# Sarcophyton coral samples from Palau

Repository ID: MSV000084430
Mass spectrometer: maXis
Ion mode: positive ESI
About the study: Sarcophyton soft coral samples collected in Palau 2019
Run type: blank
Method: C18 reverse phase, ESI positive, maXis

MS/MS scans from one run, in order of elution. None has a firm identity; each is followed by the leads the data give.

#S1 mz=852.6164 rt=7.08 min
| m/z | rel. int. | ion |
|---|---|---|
| 85.0718 | 112 |  |
| 127.1266 | 61 |  |
| 184.0568 | 137 |  |
| 425.2956 | 56 |  |
| 426.3080 | 55 |  |
| 428.3109 | 61 |  |
| 665.5861 | 57 |  |
| 667.6050 | 999 | C45H79O3+ |
| 668.6055 | 485 |  |
| 669.6098 | 123 |  |
Call: Tentative composition C48H87NO9P+.

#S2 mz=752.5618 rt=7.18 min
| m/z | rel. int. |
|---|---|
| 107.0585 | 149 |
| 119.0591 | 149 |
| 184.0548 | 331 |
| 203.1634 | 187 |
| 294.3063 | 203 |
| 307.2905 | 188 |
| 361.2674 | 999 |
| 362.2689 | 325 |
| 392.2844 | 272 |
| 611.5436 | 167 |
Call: Tentative composition C43H79NO7P+. This scan alone may not settle the call.

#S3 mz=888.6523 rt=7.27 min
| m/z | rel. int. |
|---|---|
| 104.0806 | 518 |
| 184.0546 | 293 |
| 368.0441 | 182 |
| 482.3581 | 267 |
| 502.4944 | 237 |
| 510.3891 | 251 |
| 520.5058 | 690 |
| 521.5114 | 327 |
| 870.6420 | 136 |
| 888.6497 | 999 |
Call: Mass differences fit H2O to 870.6420.

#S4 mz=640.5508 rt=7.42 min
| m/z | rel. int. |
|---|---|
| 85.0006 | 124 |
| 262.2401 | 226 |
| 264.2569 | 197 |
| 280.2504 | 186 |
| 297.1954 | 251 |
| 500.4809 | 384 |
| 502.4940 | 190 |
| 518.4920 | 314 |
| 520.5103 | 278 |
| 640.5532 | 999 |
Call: No annotation.

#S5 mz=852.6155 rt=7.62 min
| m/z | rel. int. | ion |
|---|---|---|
| 85.0734 | 88 |  |
| 113.1083 | 57 |  |
| 127.1251 | 65 |  |
| 184.0564 | 150 |  |
| 428.3131 | 117 | C20H47NO6P+ |
| 665.5883 | 57 | C45H77O3+ |
| 667.6031 | 999 | C45H79O3+ |
| 668.6061 | 574 |  |
| 669.6044 | 86 | C41H81O6+ |
| 731.5057 | 64 |  |
Call: Tentative composition C48H87NO9P+.

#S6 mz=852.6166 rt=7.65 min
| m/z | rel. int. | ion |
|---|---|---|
| 113.1084 | 41 |  |
| 127.1244 | 42 |  |
| 141.1431 | 43 |  |
| 184.0553 | 141 |  |
| 425.2948 | 40 |  |
| 428.3133 | 43 | C20H47NO6P+ |
| 665.5889 | 46 | C45H77O3+ |
| 667.6039 | 999 | C45H79O3+ |
| 668.6084 | 528 | C41H83NO3P+ |
| 669.6068 | 124 |  |
Call: Tentative composition C48H87NO9P+.

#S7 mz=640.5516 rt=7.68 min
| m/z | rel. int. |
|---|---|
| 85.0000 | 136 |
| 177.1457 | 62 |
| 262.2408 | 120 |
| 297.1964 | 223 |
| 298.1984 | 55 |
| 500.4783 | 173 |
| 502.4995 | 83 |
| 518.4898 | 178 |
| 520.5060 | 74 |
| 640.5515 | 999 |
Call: Unassigned.

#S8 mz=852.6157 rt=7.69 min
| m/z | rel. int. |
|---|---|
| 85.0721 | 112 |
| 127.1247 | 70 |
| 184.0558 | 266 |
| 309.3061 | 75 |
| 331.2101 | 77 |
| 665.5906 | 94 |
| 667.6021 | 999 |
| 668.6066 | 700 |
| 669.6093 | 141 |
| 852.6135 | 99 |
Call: Tentative composition C48H87NO9P+.

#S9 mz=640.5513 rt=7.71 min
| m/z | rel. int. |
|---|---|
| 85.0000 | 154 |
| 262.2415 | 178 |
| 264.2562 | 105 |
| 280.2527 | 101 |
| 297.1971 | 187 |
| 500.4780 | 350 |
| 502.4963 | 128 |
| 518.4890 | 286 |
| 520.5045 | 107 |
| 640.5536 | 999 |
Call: No confident match or formula.

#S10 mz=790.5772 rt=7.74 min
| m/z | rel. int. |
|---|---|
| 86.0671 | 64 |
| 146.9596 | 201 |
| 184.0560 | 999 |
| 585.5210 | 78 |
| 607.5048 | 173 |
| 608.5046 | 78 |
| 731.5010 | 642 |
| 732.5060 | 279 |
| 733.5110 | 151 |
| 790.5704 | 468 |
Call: Tentative composition C46H81NO7P+. This spectrum alone may not be enough to confirm it.

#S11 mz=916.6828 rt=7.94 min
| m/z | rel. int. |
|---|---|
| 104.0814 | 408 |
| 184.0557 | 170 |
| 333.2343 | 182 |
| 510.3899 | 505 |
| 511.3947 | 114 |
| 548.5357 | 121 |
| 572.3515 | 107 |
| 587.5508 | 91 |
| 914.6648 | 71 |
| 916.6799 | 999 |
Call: Small ions: 104.0814 C3H10N3O+.

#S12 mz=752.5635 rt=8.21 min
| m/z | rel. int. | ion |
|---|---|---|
| 95.0587 | 181 |  |
| 184.0555 | 559 |  |
| 185.0572 | 101 |  |
| 203.1644 | 96 | C11H23O3+ |
| 307.2888 | 100 |  |
| 361.2665 | 999 |  |
| 362.2667 | 319 |  |
| 392.2836 | 330 |  |
| 611.5364 | 136 |  |
| 695.4998 | 135 | C40H72O7P+ (C3H7N lost) |
Call: Tentative composition C43H79NO7P+. This scan alone may not settle the call.

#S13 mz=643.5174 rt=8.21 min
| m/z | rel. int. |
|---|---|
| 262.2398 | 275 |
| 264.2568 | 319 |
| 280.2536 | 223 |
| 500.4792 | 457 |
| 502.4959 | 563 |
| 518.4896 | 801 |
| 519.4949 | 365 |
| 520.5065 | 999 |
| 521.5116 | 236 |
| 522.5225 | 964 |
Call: Ranked ion formulas (unconfirmed): C38H67N4O4+, score 0.23. Mass differences fit C2H8NO4P to 502.4959.

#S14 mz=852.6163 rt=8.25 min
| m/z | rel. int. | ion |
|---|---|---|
| 71.0553 | 46 |  |
| 85.0730 | 103 |  |
| 113.1084 | 68 |  |
| 184.0551 | 173 |  |
| 428.3129 | 51 | C20H47NO6P+ |
| 665.5874 | 78 | C45H77O3+ |
| 666.5924 | 72 | C41H81NO3P+ |
| 667.6037 | 999 | C45H79O3+ |
| 668.6050 | 534 |  |
| 669.6064 | 122 |  |
Call: Tentative composition C48H87NO9P+.

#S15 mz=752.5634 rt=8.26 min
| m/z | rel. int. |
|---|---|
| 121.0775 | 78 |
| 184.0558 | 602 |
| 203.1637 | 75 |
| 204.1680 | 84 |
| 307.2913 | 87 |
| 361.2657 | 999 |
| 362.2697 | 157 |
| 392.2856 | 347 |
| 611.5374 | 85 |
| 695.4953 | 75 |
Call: Tentative composition C43H79NO7P+. This scan alone may not settle the call.

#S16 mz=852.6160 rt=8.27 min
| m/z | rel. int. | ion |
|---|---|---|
| 71.0552 | 61 |  |
| 127.1255 | 57 |  |
| 184.0556 | 230 |  |
| 425.2978 | 47 |  |
| 428.3072 | 47 |  |
| 665.5847 | 142 |  |
| 667.6039 | 999 | C45H79O3+ |
| 668.6049 | 611 |  |
| 669.6104 | 169 |  |
| 670.6118 | 49 |  |
Call: Tentative composition C48H87NO9P+.

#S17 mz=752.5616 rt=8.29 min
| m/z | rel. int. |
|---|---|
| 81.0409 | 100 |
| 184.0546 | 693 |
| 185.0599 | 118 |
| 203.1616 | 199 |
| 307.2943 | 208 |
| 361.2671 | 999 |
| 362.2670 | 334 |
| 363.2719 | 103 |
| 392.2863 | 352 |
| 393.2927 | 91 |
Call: Tentative composition C43H79NO7P+. This scan alone may not settle the call.

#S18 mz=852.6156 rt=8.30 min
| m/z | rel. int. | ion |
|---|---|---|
| 71.0545 | 56 |  |
| 85.0729 | 89 |  |
| 99.0902 | 51 |  |
| 127.1238 | 63 |  |
| 184.0528 | 108 |  |
| 428.3093 | 89 |  |
| 665.5914 | 103 |  |
| 667.6042 | 999 | C45H79O3+ |
| 668.6075 | 430 |  |
| 669.6118 | 146 |  |
Call: Tentative composition C48H87NO9P+.

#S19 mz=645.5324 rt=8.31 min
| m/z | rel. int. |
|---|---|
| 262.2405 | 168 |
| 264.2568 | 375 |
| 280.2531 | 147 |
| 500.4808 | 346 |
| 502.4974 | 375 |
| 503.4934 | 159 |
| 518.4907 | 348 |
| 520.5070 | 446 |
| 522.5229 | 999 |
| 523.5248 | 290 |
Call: Ranked ion formulas (unconfirmed): C36H74N2O5P+, score 0.35.

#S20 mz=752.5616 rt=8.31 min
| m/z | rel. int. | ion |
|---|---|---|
| 93.0419 | 126 |  |
| 119.0624 | 119 |  |
| 184.0549 | 860 |  |
| 203.1622 | 217 |  |
| 269.2139 | 133 | C19H27N+• |
| 361.2650 | 999 |  |
| 362.2684 | 372 |  |
| 392.2855 | 298 |  |
| 613.5555 | 112 | C41H73O3+ |
| 695.4984 | 158 | C40H72O7P+ (C3H7N lost) |
Call: Tentative composition C43H79NO7P+. This scan alone may not settle the call.

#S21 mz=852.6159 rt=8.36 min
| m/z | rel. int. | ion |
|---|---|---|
| 85.0738 | 58 |  |
| 127.1250 | 53 |  |
| 184.0559 | 152 |  |
| 253.2750 | 56 |  |
| 425.3003 | 60 |  |
| 428.3122 | 79 | C20H47NO6P+ |
| 665.5870 | 67 | C45H77O3+ |
| 667.6033 | 999 | C45H79O3+ |
| 668.6062 | 511 |  |
| 669.6080 | 140 |  |
Call: Tentative composition C48H87NO9P+.

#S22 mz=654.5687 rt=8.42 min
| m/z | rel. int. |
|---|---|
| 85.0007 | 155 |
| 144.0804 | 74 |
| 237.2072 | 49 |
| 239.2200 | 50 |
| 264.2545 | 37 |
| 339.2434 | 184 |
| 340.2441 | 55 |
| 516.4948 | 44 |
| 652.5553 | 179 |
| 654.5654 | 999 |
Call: Small ions: 144.0804 C10H10N+.

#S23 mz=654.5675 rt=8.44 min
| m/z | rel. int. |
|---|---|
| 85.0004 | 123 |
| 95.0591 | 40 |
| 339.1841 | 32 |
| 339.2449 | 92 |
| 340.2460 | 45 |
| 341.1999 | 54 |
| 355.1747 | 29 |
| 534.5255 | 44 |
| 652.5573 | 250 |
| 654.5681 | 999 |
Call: No confident match or formula.

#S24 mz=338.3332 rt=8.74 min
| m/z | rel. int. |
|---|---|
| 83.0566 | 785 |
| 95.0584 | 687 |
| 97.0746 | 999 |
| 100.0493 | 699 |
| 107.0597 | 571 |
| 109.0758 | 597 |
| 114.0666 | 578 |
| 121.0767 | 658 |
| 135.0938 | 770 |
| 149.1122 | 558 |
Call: Small ions: 114.0666 C4H8N3O+, 109.0758 C6H9N2+.

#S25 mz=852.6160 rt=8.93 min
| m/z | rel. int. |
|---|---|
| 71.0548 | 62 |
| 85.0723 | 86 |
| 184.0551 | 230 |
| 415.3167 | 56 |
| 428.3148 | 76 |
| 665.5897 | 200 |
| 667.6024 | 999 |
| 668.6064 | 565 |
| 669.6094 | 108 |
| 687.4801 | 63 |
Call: Tentative composition C48H87NO9P+.

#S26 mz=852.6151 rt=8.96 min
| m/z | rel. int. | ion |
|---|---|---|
| 99.0904 | 66 |  |
| 184.0547 | 162 |  |
| 425.2975 | 65 |  |
| 428.3096 | 75 |  |
| 665.5880 | 148 | C45H77O3+ |
| 666.5853 | 73 |  |
| 667.6028 | 999 | C45H79O3+ |
| 668.6044 | 525 |  |
| 669.6110 | 135 |  |
| 687.4810 | 74 |  |
Call: Tentative composition C48H87NO9P+.

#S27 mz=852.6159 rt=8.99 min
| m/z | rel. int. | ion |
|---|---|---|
| 127.1249 | 81 |  |
| 184.0549 | 222 |  |
| 415.3140 | 65 |  |
| 428.3108 | 68 |  |
| 665.5840 | 179 | C38H82O6P+ |
| 666.5925 | 106 | C41H81NO3P+ |
| 667.6022 | 999 | C45H79O3+ |
| 668.6055 | 619 |  |
| 669.6099 | 150 |  |
| 687.4804 | 112 |  |
Call: Tentative composition C48H87NO9P+.

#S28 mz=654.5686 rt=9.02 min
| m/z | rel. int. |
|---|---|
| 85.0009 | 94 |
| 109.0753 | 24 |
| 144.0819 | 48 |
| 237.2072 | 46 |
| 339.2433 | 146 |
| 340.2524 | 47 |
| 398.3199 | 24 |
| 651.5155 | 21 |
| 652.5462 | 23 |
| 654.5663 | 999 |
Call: No annotation.

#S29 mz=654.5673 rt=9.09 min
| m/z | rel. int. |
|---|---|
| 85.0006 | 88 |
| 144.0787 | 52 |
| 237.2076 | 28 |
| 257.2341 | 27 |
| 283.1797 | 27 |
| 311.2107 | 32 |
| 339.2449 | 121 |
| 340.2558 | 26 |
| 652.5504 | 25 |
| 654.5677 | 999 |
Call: Not annotated.

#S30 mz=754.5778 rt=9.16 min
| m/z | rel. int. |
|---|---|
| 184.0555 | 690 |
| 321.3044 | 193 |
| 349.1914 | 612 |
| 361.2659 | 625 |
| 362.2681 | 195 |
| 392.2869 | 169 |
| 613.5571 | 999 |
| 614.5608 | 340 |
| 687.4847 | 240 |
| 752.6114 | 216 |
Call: Tentative composition C43H81NO7P+.

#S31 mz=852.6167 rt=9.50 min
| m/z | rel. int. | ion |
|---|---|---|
| 71.0557 | 66 |  |
| 99.0916 | 69 |  |
| 127.1241 | 60 |  |
| 184.0552 | 398 |  |
| 428.3084 | 61 |  |
| 665.5871 | 168 | C45H77O3+ |
| 666.5916 | 114 |  |
| 667.6034 | 999 | C45H79O3+ |
| 668.6055 | 536 |  |
| 669.6089 | 111 |  |
Call: Tentative composition C48H87NO9P+.

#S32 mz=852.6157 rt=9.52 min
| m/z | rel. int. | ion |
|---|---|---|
| 85.0730 | 84 |  |
| 99.0904 | 76 |  |
| 184.0549 | 281 |  |
| 415.3134 | 79 |  |
| 428.3094 | 83 |  |
| 665.5858 | 127 |  |
| 666.5945 | 83 | C41H81NO3P+ |
| 667.6020 | 999 | C45H79O3+ |
| 668.6059 | 519 |  |
| 669.6053 | 129 |  |
Call: Tentative composition C48H87NO9P+.

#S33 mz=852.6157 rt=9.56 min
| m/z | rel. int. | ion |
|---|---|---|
| 85.0726 | 61 |  |
| 184.0548 | 341 |  |
| 253.2743 | 54 |  |
| 428.3128 | 85 | C20H47NO6P+ |
| 665.5853 | 145 |  |
| 666.5926 | 68 | C41H81NO3P+ |
| 667.6043 | 999 | C45H79O3+ |
| 668.6055 | 532 |  |
| 669.6127 | 110 |  |
| 850.7307 | 54 |  |
Call: Tentative composition C48H87NO9P+.

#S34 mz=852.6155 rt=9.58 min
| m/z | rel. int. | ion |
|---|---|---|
| 113.1088 | 57 |  |
| 155.1576 | 68 |  |
| 184.0558 | 381 |  |
| 415.3129 | 60 |  |
| 428.3153 | 55 | C27H42NO3+ |
| 665.5874 | 147 | C45H77O3+ |
| 666.5867 | 72 |  |
| 667.6052 | 999 |  |
| 668.6060 | 514 |  |
| 669.6100 | 160 |  |
Call: Tentative composition C48H87NO9P+.
